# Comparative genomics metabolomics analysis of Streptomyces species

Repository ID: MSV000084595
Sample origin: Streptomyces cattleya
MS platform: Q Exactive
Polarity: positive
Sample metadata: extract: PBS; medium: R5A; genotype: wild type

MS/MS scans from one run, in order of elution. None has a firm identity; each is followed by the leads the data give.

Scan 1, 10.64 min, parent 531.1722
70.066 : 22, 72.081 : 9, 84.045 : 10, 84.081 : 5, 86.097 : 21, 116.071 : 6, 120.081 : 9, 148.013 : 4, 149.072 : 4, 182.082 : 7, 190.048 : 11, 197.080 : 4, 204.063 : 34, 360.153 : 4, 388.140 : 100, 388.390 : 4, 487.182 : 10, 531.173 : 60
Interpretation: By mass alone: 120.081 C8H10N+, 116.071 C5H10NO2+, 86.097 C5H12N+, 84.081 C5H10N+, 84.045 C4H6NO+, 72.081 C4H10N+, 70.066 C4H8N+. Tentative formulas, best first: C24H27N4O10+, score 0.14.

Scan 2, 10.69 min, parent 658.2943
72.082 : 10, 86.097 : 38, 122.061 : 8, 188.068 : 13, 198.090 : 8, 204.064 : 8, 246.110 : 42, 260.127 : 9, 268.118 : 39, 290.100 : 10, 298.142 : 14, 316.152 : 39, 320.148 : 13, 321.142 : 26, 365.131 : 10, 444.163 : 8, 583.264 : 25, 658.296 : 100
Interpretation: Neutral losses: C2H5NO2 to 583.264. By mass alone: 122.061 C7H8NO+, 86.097 C5H12N+.

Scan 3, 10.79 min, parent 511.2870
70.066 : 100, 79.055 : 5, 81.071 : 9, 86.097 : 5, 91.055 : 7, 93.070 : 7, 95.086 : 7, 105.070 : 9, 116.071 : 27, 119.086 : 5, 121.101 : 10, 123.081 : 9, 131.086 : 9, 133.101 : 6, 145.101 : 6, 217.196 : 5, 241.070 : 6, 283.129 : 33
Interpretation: By mass alone: 145.101 C11H13+, 133.101 C10H13+, 131.086 C10H11+, 123.081 C8H11O+, 121.101 C9H13+, 116.071 C5H10NO2+, 105.070 C8H9+, 95.086 C7H11+, 93.070 C7H9+, 91.055 C7H7+, 86.097 C5H12N+, 81.071 C6H9+.

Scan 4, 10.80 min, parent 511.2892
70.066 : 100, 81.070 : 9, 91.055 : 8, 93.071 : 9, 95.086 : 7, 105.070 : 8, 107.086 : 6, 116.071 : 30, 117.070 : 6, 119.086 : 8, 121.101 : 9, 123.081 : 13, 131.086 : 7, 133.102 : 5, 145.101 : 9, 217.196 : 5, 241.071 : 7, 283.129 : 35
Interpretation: By mass alone: 145.101 C11H13+, 133.102 C10H13+, 131.086 C10H11+, 123.081 C8H11O+, 121.101 C9H13+, 119.086 C9H11+, 117.070 C9H9+, 116.071 C5H10NO2+, 107.086 C8H11+, 105.070 C8H9+, 95.086 C7H11+, 93.071 C7H9+, 91.055 C7H7+, 81.070 C6H9+.

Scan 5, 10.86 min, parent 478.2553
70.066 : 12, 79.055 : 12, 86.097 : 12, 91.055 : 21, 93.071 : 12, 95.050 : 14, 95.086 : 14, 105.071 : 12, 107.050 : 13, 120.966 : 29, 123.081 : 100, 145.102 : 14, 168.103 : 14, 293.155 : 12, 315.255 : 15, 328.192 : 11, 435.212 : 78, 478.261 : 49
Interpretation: By mass alone: 145.102 C11H13+, 123.081 C8H11O+, 107.050 C7H7O+, 95.086 C7H11+, 95.050 C6H7O+, 91.055 C7H7+.

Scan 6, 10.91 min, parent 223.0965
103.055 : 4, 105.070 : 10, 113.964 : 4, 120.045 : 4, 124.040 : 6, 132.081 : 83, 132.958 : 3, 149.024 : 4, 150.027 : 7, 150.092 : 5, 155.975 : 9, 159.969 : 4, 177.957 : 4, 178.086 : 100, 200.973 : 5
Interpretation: The ion is C12H15O4+. This scan alone may not settle the call. Much of the strong signal is not assigned to this ion.

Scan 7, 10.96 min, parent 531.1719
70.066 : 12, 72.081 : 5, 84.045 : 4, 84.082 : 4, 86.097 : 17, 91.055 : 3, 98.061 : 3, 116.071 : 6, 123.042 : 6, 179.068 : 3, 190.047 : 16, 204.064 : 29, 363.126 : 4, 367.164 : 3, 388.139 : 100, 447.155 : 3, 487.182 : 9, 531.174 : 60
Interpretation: By mass alone: 116.071 C5H10NO2+, 70.066 C4H8N+.

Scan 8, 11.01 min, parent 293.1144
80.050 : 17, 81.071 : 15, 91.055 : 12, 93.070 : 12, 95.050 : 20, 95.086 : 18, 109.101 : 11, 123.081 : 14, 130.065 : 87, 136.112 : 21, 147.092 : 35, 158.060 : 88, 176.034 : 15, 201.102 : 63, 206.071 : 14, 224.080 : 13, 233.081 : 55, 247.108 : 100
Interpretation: Ion formula probably C14H17N2O5+. Possibly formed in the source. Confidence 0.77.
Peaks:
- 80.050 C5H6N+
- 81.071 C6H9+
- 91.055 C7H7+
- 93.070 C7H9+
- 95.050 C6H7O+ loss of C8H10N2O4
- 95.086 C7H11+ loss of C7H6N2O5
- 109.101 C8H13+ loss of C6H4N2O5
- 123.081 C8H11O+ loss of C6H6N2O4
- 130.065 C9H8N+ loss of C5H9NO5
- 136.112 C9H14N+ loss of C5H3NO5
- 147.092 C9H11N2+ loss of C5H6O5
- 158.060 C10H8NO+ loss of C4H9NO4
- 176.034 C9H6NO3+ loss of C5H11NO2
- 201.102 C12H13N2O+ loss of C2H4O4
- 224.080 C10H12N2O4+•
- 233.081 C13H13O4+ loss of CH4N2O
- 247.108 C13H15N2O3+ loss of CH2O2

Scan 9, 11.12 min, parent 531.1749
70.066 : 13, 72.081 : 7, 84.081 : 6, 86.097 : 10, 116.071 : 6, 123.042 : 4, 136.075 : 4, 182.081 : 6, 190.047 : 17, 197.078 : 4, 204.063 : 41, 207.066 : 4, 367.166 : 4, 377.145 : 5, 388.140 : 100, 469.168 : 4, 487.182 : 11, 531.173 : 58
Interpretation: By mass alone: 116.071 C5H10NO2+, 86.097 C5H12N+, 84.081 C5H10N+, 72.081 C4H10N+, 70.066 C4H8N+.

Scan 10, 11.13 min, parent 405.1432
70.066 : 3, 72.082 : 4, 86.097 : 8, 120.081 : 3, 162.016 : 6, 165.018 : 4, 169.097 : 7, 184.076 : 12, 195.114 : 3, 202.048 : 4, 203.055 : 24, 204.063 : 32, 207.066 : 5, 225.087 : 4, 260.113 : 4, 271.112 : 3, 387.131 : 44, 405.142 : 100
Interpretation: C21H22N2NaO5+; most likely C21H22N2O5 as [M+Na]+. No structure assigned. Confidence 0.71.
Peaks:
- 70.066 C4H8N+
- 72.082 C4H10N+
- 86.097 C5H12N+
- 120.081 C8H10N+
- 162.016 C6H5NNaO3+
- 165.018 C8H5O4+
- 169.097 C8H13N2O2+
- 184.076 C12H10NO+
- 195.114 C10H15N2O2+
- 202.048 C9H9NNaO3+
- 203.055 C9H10NNaO3+•
- 204.063 C9H11NNaO3+
- 207.066 C11H11O4+ loss of C10H11N2NaO
- 225.087 C10H13N2O4+ loss of C11H9NaO
- 271.112 C20H15O+ loss of CH7N2NaO4
- 387.131 C21H20N2NaO4+ loss of H2O
- 405.142 precursor

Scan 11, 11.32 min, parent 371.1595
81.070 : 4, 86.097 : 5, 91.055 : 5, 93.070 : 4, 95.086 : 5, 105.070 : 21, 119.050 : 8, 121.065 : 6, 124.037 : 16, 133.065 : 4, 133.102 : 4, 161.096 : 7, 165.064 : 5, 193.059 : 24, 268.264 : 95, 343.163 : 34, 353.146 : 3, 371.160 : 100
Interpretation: Ion formula probably C20H23N2O5+. Another ion of the same compound would help confirm this.

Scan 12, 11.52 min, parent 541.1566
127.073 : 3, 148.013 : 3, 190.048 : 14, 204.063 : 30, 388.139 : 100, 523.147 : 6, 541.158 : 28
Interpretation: Tentative formulas, best first: C28H26N2NaO8+, score 0.11.

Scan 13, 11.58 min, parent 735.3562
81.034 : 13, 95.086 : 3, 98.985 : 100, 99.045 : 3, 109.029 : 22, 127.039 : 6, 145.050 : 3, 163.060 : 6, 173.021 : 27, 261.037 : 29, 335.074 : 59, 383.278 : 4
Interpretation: Ion formula probably C31H60O17P+. Class: Glycerophospholipids. Confidence 0.81.
Peaks:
- 81.034 C5H5O+
- 98.985 H4O4P+
- 109.029 C6H5O2+
- 127.039 C6H7O3+
- 163.060 C6H11O5+
- 173.021 C3H10O6P+
- 261.037 C6H14O9P+
- 335.074 C9H20O11P+

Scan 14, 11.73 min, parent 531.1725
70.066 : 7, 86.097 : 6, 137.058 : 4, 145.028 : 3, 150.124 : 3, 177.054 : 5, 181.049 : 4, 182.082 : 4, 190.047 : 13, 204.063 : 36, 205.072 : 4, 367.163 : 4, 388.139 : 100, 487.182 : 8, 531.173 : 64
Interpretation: By mass alone: 86.097 C5H12N+, 70.066 C4H8N+.

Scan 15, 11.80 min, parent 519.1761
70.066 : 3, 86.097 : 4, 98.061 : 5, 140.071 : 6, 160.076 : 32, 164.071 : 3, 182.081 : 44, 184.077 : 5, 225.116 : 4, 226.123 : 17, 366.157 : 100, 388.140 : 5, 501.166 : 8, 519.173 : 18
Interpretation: Tentative formulas, best first: C28H27N2O8+, score 0.74. Top candidate: [M+H]+ of C28H26N2O8. Assuming C28H27N2O8+: assigned ions: 501.166 C28H25N2O7+, 388.140 C20H22NO7+, 226.123 C15H16NO+, 184.077 C12H10NO+, 182.081 C9H12NO3+, 160.076 C10H10NO+, 140.071 C7H10NO2+, 98.061 C5H8NO+, 86.097 C5H12N+.
